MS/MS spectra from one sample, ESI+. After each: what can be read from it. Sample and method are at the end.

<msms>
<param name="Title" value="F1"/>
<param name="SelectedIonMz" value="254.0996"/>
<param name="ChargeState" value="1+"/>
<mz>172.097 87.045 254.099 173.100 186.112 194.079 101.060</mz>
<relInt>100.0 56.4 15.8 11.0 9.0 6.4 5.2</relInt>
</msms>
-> [M+Na]+ of C10H17NO5; best candidate, uncertain: 2-[acetyl(2-acetyloxyethyl)amino]ethyl acetate, CC(=O)OCCN(CCOC(C)=O)C(C)=O. Retention 255 s.
Fragment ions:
254.099 C10H17NNaO5+ precursor
194.079 C8H13NNaO3+ loss of C2H4O2
186.112 C9H16NO3+ loss of CHNaO2
172.097 C8H14NO3+ loss of C2H3NaO2
101.060 C5H9O2+ loss of C5H8NNaO3
87.045 C4H7O2+ loss of C6H10NNaO3
Ranked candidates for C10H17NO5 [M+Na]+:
2-[acetyl(2-acetyloxyethyl)amino]ethyl acetate, CC(=O)OCCN(CCOC(C)=O)C(C)=O: 0.65
something else: 0.35

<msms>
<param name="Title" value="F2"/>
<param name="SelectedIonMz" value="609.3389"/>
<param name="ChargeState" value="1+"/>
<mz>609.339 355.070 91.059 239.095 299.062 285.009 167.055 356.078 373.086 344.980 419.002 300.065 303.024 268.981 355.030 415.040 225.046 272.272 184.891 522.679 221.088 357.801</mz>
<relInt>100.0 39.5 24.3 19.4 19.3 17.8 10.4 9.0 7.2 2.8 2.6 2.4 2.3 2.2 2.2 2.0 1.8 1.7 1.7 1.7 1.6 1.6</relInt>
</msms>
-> Reads as siloxane background ion. Retention 259 s.

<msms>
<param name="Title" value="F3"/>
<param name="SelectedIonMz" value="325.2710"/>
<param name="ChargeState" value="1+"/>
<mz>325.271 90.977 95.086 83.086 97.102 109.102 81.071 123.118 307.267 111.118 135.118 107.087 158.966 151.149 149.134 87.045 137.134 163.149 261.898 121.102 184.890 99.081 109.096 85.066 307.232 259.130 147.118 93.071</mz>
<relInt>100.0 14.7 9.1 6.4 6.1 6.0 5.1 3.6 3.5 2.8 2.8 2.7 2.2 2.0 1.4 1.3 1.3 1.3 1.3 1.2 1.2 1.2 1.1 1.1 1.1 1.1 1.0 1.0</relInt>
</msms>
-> Fragments with one fitting formula: 109.102 C8H13+, 97.102 C7H13+, 95.086 C7H11+. Retention 259 s.

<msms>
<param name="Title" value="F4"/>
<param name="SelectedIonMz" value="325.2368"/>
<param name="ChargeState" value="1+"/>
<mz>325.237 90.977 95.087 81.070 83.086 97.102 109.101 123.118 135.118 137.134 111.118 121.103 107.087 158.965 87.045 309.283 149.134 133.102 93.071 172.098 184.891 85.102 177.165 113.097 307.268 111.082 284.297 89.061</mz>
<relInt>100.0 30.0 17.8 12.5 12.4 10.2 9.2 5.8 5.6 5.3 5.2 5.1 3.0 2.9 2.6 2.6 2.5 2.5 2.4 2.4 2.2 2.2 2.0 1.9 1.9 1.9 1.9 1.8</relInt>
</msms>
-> Ion formula probably C19H33O4+. Retention 257 s.

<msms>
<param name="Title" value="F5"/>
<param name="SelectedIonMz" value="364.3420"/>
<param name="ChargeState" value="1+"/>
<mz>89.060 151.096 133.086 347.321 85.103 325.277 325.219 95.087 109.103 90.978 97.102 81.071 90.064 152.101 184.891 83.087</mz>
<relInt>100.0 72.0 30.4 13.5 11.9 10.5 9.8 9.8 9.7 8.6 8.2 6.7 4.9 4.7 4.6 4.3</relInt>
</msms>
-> Ion formula probably C20H46NO4+. This spectrum alone may not be enough to confirm it. Retention 258 s.
Fragment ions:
151.096 C6H15O4+
81.071 C6H9+
Ranked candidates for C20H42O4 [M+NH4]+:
2-[2-(2-tetradecoxyethoxy)ethoxy]ethanol, CCCCCCCCCCCCCCOCCOCCOCCO: 0.24
something else: 0.76

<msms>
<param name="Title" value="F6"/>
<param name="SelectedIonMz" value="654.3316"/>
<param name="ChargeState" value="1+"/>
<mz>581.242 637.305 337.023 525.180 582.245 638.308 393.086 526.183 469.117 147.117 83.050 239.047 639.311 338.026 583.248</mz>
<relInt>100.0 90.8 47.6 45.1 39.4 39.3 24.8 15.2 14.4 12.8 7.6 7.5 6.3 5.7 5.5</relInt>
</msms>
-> [M+NH4]+ of C33H50O8P2; best candidate, uncertain: CC(C)(C)c1ccc(OP2(=O)OCC3(CO2)COP(=O)(Oc2ccc(C(C)(C)C)cc2C(C)(C)C)OC3)c(C(C)(C)C)c1. Retention 253 s.
Fragment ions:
637.305 C33H51O8P2+ loss of NH3
581.242 C29H43O8P2+ loss of C4H11N
525.180 C25H35O8P2+ loss of C8H19N
469.117 C21H27O8P2+ loss of C12H27N
393.086 C15H23O8P2+
337.023 C11H15O8P2+
239.047 C11H12O4P+
147.117 C11H15+
83.050 C5H7O+
Ranked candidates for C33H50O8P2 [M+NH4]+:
CC(C)(C)c1ccc(OP2(=O)OCC3(CO2)COP(=O)(Oc2ccc(C(C)(C)C)cc2C(C)(C)C)OC3)c(C(C)(C)C)c1: 0.64
something else: 0.36

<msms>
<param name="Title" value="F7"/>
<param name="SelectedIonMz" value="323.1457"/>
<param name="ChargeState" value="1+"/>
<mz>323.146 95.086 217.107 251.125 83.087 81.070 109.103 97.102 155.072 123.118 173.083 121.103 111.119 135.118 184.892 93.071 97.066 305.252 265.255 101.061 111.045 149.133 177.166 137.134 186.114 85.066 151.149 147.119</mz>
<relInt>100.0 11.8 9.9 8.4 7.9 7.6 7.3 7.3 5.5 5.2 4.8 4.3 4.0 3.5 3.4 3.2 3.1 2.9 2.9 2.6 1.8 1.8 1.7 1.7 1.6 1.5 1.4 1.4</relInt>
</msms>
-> Fragments with one fitting formula: 97.102 C7H13+, 95.086 C7H11+, 81.070 C6H9+. Retention 257 s.

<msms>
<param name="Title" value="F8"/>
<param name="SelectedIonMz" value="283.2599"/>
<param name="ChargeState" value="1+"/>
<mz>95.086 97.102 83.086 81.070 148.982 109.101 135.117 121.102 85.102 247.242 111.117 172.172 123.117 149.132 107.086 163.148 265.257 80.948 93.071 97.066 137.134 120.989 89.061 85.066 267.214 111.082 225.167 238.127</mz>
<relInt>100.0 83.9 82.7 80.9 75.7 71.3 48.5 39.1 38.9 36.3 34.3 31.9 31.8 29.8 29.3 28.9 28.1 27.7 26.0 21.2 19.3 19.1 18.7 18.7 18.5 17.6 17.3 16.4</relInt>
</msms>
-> Fragments with one fitting formula: 83.086 C6H11+, 81.070 C6H9+. Retention 254 s.

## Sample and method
MS platform: Q-Exactive
Preparation in this study: Methanol extracts of Rothia isolates analysed by non-targeted LC-MS/MS on a Q-Exactive.
Study design: Non-targeted LC-MS/MS profiling of methanol extracts from two Rothia isolates, with an agar blank, to look at their metabolites including valinomycin. The design compares two isolates.
Run type: medium control
Extract: methanol
Title: Rothia Isolates
Repository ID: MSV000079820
